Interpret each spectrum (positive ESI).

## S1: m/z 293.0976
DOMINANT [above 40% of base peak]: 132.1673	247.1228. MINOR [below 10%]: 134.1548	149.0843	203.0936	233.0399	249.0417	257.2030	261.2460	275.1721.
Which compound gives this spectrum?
Likely metal adduct ion. This scan alone may not settle the call. Elutes at 237 s.

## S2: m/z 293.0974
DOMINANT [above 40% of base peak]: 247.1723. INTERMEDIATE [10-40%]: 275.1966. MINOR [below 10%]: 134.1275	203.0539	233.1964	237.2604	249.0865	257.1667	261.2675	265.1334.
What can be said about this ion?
Ion formula probably C10H17N2O8+. This ion alone may not settle the call. Much of the strong signal is not assigned to this ion. Elutes at 236 s.

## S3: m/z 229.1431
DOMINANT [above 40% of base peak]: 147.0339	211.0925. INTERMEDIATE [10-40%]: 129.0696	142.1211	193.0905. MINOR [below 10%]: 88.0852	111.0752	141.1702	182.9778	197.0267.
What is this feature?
Ion formula probably C12H21O4+. This scan alone may not settle the call. Much of the strong signal is not assigned to this ion. Elutes at 239 s.

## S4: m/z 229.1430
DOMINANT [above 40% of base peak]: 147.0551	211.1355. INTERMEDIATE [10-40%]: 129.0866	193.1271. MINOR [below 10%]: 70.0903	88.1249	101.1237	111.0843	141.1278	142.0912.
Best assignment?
Likely formula C12H20O4 ([M+H]+, ion C12H21O4+). Elutes at 256 s.

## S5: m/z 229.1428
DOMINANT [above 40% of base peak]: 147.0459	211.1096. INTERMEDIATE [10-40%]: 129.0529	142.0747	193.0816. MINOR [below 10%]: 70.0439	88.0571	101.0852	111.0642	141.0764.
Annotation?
Ion formula probably C12H21O4+. This scan alone may not settle the call. Much of the strong signal is not assigned to this ion. Elutes at 247 s.

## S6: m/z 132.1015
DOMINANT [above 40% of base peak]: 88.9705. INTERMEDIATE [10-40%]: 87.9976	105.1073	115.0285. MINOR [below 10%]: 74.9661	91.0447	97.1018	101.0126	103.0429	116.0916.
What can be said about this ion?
Ion formula probably C6H14NO2+. Much of the strong signal is not assigned to this ion. Elutes at 256 s.

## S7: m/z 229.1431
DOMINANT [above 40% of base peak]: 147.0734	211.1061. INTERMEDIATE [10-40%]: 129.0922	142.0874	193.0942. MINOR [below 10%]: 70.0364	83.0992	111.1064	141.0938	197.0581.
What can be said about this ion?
Ion formula probably C12H21O4+. This scan alone may not settle the call. Much of the strong signal is not assigned to this ion. Elutes at 245 s.

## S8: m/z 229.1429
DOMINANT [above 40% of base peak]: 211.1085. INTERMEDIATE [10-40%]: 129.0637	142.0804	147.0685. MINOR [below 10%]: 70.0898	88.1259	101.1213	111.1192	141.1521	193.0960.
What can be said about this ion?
Ion formula probably C12H21O4+. This scan alone may not settle the call. Much of the strong signal is not assigned to this ion. Elutes at 244 s.

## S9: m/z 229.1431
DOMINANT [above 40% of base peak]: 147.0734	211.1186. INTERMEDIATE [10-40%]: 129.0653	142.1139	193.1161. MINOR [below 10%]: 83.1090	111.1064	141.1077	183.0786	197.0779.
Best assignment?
Ion formula probably C12H21O4+. This scan alone may not settle the call. Much of the strong signal is not assigned to this ion. Elutes at 240 s.

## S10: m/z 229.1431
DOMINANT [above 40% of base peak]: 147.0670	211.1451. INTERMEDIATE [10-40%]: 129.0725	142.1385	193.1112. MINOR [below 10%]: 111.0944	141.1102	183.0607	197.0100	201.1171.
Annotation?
Ion formula probably C12H21O4+. This scan alone may not settle the call. Much of the strong signal is not assigned to this ion. Elutes at 238 s.

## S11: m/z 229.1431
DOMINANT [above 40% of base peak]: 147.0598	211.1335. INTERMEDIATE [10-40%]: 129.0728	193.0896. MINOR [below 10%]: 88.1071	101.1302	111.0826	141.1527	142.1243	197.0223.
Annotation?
Ion formula probably C12H21O4+. This scan alone may not settle the call. Elutes at 254 s.
Peak formulas, by exact mass: 211.1335 C12H19O3+

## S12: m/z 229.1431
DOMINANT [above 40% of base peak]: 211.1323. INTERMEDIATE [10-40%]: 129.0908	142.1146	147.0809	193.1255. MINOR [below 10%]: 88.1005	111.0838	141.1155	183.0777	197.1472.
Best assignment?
Ion formula probably C12H21O4+. Elutes at 241 s.
Peak formulas, by exact mass: 211.1323 C12H19O3+; 147.0809 C10H11O+; 129.0908 C7H13O2+

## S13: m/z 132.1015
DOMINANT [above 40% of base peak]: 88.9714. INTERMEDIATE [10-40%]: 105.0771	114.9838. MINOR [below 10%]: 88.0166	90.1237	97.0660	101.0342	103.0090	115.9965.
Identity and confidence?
Ion formula probably C6H14NO2+. This scan alone may not settle the call. Much of the strong signal is not assigned to this ion. Elutes at 249 s.

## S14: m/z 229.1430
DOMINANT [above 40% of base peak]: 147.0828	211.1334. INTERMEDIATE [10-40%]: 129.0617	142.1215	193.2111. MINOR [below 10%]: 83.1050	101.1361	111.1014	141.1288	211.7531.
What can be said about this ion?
Ion formula probably C12H21O4+. This scan alone may not settle the call. Much of the strong signal is not assigned to this ion. Elutes at 248 s.

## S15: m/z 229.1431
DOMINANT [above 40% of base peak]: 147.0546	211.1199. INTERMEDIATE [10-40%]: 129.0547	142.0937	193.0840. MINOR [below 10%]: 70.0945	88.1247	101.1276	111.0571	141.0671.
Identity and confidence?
Ion formula probably C12H21O4+. This scan alone may not settle the call. Much of the strong signal is not assigned to this ion. Elutes at 253 s.

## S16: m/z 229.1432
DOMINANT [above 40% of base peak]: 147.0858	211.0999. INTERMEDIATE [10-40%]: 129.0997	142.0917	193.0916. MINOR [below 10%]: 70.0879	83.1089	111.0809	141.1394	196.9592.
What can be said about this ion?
Ion formula probably C12H21O4+. This scan alone may not settle the call. Much of the strong signal is not assigned to this ion. Elutes at 237 s.

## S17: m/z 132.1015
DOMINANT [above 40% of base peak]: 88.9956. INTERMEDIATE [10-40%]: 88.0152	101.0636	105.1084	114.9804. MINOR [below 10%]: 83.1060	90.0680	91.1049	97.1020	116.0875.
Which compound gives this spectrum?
Ion formula probably C6H14NO2+. This scan alone may not settle the call. Much of the strong signal is not assigned to this ion. Elutes at 250 s.

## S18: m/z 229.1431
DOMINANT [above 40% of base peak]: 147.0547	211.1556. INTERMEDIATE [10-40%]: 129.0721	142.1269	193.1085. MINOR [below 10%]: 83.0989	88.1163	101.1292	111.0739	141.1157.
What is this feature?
Composition C12H21O4+; not identified further. This scan alone may not settle the call. Much of the strong signal is not assigned to this ion. Elutes at 243 s.

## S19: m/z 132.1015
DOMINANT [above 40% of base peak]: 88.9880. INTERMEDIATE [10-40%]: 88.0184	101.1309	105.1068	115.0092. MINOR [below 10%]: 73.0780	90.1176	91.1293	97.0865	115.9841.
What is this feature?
Ion formula probably C6H14NO2+. Much of the strong signal is not assigned to this ion. Elutes at 251 s.

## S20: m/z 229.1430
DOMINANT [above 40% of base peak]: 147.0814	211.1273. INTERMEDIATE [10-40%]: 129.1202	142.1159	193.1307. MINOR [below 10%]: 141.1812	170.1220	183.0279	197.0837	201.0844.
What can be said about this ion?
Ion formula probably C12H21O4+. This scan alone may not settle the call. Much of the strong signal is not assigned to this ion. Elutes at 235 s.

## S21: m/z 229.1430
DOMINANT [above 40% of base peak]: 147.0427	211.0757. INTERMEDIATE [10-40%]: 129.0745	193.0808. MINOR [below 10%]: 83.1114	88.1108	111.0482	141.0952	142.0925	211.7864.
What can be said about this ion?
Composition C12H21O4+; not identified further. This scan alone may not settle the call. Much of the strong signal is not assigned to this ion. Elutes at 255 s.

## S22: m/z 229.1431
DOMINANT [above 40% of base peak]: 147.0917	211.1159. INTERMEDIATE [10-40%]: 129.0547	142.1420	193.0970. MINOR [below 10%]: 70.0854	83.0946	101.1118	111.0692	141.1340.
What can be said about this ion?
Ion formula probably C12H21O4+. This scan alone may not settle the call. Much of the strong signal is not assigned to this ion. Elutes at 249 s.

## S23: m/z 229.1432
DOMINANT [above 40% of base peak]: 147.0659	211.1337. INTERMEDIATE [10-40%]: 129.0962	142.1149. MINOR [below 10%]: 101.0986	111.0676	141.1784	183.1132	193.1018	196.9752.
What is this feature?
Ion formula probably C12H21O4+. This scan alone may not settle the call. Elutes at 242 s.
Peak formulas, by exact mass: 211.1337 C12H19O3+; 147.0659 C6H11O4+

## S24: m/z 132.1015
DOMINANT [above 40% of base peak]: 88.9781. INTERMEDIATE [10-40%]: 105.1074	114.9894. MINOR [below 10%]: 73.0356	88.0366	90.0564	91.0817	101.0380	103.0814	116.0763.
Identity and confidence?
Ion formula probably C6H14NO2+. Much of the strong signal is not assigned to this ion. Elutes at 246 s.

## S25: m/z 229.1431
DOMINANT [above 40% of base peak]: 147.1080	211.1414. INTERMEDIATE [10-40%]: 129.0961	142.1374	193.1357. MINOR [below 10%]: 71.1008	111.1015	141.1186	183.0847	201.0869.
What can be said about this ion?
Ion formula probably C12H21O4+. This scan alone may not settle the call. Much of the strong signal is not assigned to this ion. Elutes at 246 s.

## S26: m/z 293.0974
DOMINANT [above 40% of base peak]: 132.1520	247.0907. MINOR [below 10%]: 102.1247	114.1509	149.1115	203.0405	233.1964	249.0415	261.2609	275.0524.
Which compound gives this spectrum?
Ion formula probably C10H17N2O8+. This ion alone may not settle the call. Much of the strong signal is not assigned to this ion. Elutes at 234 s.

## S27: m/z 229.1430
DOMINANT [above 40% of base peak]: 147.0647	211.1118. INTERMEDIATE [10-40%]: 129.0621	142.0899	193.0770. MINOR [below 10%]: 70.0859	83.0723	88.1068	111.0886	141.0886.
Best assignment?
Ion formula probably C12H21O4+. This scan alone may not settle the call. Much of the strong signal is not assigned to this ion. Elutes at 236 s.

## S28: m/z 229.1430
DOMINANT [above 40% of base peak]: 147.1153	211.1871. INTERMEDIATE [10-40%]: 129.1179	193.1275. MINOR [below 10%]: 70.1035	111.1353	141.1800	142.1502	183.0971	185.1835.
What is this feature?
Ion formula probably C12H21O4+. This scan alone may not settle the call. Much of the strong signal is not assigned to this ion. Elutes at 252 s.

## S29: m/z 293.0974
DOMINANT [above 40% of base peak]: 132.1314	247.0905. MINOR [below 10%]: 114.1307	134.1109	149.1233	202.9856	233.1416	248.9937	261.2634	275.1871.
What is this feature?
Ion formula probably C10H17N2O8+. This ion alone may not settle the call. Much of the strong signal is not assigned to this ion. Elutes at 235 s.

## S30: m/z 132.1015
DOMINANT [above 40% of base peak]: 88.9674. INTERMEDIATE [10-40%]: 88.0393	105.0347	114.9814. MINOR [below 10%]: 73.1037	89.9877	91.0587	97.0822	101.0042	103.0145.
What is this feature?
Ion formula probably C6H14NO2+. This scan alone may not settle the call. Much of the strong signal is not assigned to this ion. Elutes at 255 s.

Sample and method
Sample origin: Homo sapiens
Acquired on: LTQ Orbitrap Velos (Thermo Scientific)
Preparation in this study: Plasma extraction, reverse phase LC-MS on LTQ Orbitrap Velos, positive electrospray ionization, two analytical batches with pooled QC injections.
Material: maternal plasma
Dataset: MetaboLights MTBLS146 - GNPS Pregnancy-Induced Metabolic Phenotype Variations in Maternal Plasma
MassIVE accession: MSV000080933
